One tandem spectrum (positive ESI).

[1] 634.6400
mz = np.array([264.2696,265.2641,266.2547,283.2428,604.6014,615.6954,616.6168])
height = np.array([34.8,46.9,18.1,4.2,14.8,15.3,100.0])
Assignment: Ion formula probably C42H82NO2+. The selected precursor is its M+2 isotope peak. Elutes at 25.3 min.

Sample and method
Organism: Homo sapiens
MS platform: LTQ Velos ETD
Clinical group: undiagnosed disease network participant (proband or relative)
Material: blood plasma
Method: LC-MS/MS lipidomics positive mode
Project: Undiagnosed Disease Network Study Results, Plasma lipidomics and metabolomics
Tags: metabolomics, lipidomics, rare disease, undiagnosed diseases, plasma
